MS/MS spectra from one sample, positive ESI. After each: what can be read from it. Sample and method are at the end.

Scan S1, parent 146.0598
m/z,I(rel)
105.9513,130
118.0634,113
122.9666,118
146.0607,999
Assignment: Best ion formula, uncertain: C9H8NO+. A better scan would help confirm this. RT = 1.4 min

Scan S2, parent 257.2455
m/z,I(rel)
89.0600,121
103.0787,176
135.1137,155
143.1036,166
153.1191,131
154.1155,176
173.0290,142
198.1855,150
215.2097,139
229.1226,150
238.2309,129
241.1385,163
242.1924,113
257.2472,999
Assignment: Best ion formula, uncertain: C16H33O2+. A better scan would help confirm this. Much of the strong signal is not assigned to this ion. RT = 1.5 min

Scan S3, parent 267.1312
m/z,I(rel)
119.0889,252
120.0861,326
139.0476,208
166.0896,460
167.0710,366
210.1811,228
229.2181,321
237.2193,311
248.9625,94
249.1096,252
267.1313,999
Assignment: Best ion formula, uncertain: C13H19N2O4+. A better scan would help confirm this. Much of the strong signal is not assigned to this ion. RT = 1.5 min

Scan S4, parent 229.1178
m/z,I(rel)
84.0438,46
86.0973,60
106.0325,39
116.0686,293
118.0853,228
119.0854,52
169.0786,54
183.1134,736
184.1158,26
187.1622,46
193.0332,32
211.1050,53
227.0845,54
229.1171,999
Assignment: C10H17N2O4+; most likely C10H16N2O4 as [M+H]+. No structure assigned. A better scan would help confirm this. RT = 1.5 min.
Chance of each structure for C10H16N2O4 [M+H]+: Pyroglutamylvaline, CC(C)C(NC(=O)C1CCC(=O)N1)C(=O)O 0.24 | other 0.76
Fragment ions: 229.1171 = precursor | 183.1134 = C9H15N2O2+ (CH2O2 lost) | 119.0854 = C9H11+ | 118.0853 = C5H12NO2+ | 86.0973 = C5H12N+ | 84.0438 = C4H6NO+

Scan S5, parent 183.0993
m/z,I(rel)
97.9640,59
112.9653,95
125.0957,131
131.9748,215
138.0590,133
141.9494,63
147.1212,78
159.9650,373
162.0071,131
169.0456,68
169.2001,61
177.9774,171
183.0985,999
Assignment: Likely inorganic or metal-containing ion. A better scan would help confirm this. RT = 1.6 min

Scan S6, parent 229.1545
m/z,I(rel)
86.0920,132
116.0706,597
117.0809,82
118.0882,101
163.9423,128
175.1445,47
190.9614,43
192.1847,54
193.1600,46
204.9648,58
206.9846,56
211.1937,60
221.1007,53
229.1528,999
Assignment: C11H21N2O3+; most likely C11H20N2O3 as [M+H]+. No structure assigned. Class: Carboxylic acids and derivatives. A better scan would help confirm this. RT = 1.6 min.
Chance of each structure for C11H20N2O3 [M+H]+: H-Ile-Pro-OH, CCC(C)C(N)C(=O)N1CCCC1C(=O)O 0.17 | Leucylproline, CC(C)CC(N)C(=O)N1CCCC1C(=O)O 0.09 | other 0.74
Fragment ions: 229.1528 = precursor | 175.1445 = C8H19N2O2+ (C3H2O lost) | 116.0706 = C5H10NO2+

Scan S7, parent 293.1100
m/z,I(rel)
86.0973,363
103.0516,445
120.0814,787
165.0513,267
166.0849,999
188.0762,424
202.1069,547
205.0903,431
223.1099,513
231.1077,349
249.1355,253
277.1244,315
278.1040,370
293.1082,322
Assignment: Best ion formula, uncertain: C14H17N2O5+. A better scan would help confirm this. RT = 1.7 min

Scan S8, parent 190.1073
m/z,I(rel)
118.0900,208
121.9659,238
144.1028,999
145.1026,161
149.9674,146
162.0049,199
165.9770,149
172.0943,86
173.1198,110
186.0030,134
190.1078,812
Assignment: Ion formula C8H16NO4+; adduct and structure open. A better scan would help confirm this. RT = 1.8 min

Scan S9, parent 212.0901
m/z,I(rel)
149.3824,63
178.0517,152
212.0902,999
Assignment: Best ion formula, uncertain: C8H15NNaO4+. Another ion of the same compound would help confirm this. RT = 1.8 min

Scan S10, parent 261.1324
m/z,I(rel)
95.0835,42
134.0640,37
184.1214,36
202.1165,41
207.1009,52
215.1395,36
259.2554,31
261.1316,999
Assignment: Best ion formula, uncertain: C10H22NaO6+. Another ion of the same compound would help confirm this. RT = 1.8 min

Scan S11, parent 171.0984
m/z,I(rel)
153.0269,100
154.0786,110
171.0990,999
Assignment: Best ion formula, uncertain: C7H16NaO3+. A better scan would help confirm this. RT = 1.9 min

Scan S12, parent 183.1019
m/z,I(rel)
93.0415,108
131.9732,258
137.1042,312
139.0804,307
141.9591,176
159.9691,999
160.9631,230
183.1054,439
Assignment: Ion formula C10H15O3+; adduct and structure open. A better scan would help confirm this. Much of the strong signal is not assigned to this ion. RT = 1.9 min

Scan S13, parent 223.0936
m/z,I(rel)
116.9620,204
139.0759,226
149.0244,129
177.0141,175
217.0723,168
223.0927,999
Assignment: Best ion formula, uncertain: C10H16NaO4+. RT = 2.0 min

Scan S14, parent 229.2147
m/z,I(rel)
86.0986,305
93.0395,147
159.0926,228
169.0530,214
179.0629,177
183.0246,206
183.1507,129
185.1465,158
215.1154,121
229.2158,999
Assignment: Best ion formula, uncertain: C14H29O2+. A better scan would help confirm this. Much of the strong signal is not assigned to this ion. RT = 2.0 min

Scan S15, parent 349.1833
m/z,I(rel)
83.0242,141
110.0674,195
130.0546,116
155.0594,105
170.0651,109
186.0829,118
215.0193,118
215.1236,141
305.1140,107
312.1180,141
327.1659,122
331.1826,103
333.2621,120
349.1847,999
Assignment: Best ion formula, uncertain: C18H23F2N4O+. A better scan would help confirm this. RT = 2.0 min

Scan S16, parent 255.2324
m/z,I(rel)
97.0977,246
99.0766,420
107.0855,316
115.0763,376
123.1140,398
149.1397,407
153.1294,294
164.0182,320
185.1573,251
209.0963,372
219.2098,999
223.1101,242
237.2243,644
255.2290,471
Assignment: C16H31O2+; most likely C16H30O2 as [M+H]+. No structure assigned. Much of the strong signal is not assigned to this ion. RT = 2.0 min

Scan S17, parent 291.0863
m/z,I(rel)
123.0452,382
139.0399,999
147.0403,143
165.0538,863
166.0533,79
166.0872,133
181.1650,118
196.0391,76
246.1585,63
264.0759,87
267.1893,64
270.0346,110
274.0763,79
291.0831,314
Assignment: C15H15O6+; most likely C15H14O6 as [M+H]+. No structure assigned. A better scan would help confirm this. RT = 2.0 min.
Chance of each structure for C15H14O6 [M+H]+: epicatechin, Oc1cc(O)c2c(c1)OC(c1ccc(O)c(O)c1)C(O)C2 0.18 | O=C1C=CC(C2Oc3cc(O)cc(O)c3CC2O)CC1=O 0.06 | other 0.76
Fragment ions: 291.0831 = precursor | 165.0538 = C9H9O3+ | 139.0399 = C7H7O3+ | 123.0452 = C7H7O2+

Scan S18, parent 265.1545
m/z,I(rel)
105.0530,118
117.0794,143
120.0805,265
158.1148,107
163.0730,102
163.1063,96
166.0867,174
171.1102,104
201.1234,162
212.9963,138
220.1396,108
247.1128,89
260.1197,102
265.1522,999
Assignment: Best ion formula, uncertain: C14H21N2O3+. RT = 2.1 min

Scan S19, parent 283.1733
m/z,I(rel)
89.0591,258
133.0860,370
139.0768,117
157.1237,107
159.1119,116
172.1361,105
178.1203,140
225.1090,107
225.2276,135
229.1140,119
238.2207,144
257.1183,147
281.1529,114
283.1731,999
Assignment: Ion formula C12H27O7+; adduct and structure open. A better scan would help confirm this. RT = 2.1 min

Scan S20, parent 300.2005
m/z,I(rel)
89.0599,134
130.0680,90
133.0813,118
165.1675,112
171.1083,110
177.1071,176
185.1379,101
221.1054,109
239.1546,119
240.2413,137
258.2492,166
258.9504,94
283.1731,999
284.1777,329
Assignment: Best ion formula, uncertain: C12H30NO7+. Another ion of the same compound would help confirm this. RT = 2.1 min

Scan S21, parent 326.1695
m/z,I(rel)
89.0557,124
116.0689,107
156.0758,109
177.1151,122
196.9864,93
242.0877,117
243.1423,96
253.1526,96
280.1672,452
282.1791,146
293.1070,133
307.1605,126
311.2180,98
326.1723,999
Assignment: C15H24N3O5+; most likely C15H23N3O5 as [M+H]+. No structure assigned. Class: Carboxylic acids and derivatives. A better scan would help confirm this. RT = 2.1 min.
Chance of each structure for C15H23N3O5 [M+H]+: O=C(O)CCCCCCCC(=O)NC(Cc1cnc[nH]1)C(=O)O (in silico) 0.14 | other 0.86
Fragment ions: 326.1723 = precursor | 282.1791 = C14H24N3O3+ (CO2 lost) | 280.1672 = C14H22N3O3+ (CH2O2 lost) | 253.1526 = C13H21N2O3+ (C2H3NO2 lost) | 156.0758 = C6H10N3O2+

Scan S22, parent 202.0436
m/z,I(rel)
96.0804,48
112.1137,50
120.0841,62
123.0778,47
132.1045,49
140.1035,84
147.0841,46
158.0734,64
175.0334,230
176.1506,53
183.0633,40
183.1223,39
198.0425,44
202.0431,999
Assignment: [M+H]+ of C10H7N3S; best candidate, uncertain: Thiabendazole, c1ccc2[nH]c(-c3cscn3)nc2c1. RT = 2.1 min

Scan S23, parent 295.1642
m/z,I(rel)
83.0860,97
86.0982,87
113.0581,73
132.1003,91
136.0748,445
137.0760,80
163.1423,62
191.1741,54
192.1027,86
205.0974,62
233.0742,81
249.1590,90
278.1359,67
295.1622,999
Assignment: Best ion formula, uncertain: C15H23N2O4+. A better scan would help confirm this. RT = 2.1 min

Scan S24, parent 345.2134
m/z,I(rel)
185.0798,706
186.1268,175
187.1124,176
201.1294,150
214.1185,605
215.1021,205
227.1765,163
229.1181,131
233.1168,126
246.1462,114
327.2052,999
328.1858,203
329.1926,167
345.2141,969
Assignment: Best ion formula, uncertain: C15H29N4O5+. A better scan would help confirm this. RT = 2.2 min.
Fragment ions: 345.2141 = precursor | 328.1858 = C15H26N3O5+ (NH3 lost) | 229.1181 = C10H17N2O4+ | 227.1765 = C12H23N2O2+ | 215.1021 = C9H15N2O4+ | 214.1185 = C9H16N3O3+ | 187.1124 = C13H15O+ | 186.1268 = C13H16N+ | 185.0798 = C9H13O4+

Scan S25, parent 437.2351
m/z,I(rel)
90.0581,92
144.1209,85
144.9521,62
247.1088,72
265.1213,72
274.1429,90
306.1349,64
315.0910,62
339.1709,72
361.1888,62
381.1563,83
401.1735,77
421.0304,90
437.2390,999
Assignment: Ion formula C18H38NaO10+; adduct and structure open. Another ion of the same compound would help confirm this. RT = 2.2 min

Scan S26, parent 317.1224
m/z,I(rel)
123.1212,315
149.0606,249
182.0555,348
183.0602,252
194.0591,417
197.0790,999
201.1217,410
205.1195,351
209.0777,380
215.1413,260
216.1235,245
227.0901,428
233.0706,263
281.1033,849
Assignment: Best ion formula, uncertain: C14H21O8+. A better scan would help confirm this. Much of the strong signal is not assigned to this ion. RT = 2.3 min

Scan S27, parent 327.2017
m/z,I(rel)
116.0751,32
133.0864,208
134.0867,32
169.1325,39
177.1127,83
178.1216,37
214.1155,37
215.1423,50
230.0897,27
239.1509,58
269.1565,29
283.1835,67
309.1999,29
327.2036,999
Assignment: [M+H]+ of C14H30O8; best candidate, uncertain: heptaethylene glycol, OCCOCCOCCOCCOCCOCCOCCO. RT = 2.3 min

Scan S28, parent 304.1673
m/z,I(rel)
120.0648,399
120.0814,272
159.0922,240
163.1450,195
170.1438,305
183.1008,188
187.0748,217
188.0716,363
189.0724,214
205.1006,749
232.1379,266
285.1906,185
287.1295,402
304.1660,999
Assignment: Best ion formula, uncertain: C16H22N3O3+. A better scan would help confirm this. RT = 2.3 min

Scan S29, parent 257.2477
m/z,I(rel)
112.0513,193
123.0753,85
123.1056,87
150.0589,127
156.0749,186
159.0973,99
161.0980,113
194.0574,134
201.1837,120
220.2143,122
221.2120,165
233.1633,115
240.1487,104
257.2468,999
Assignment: Best ion formula, uncertain: C16H33O2+. RT = 2.3 min

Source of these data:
Organism or sample type: Homo sapiens
Mass spectrometer: maXis
Preparation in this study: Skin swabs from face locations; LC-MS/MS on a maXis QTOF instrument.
Material: facial skin swab
Treatment: Colgate facial cleanser
Time: day 14, 0 hours after use
Project: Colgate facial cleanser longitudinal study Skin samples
Keywords: Facial cleanser, skin, temporal
Repository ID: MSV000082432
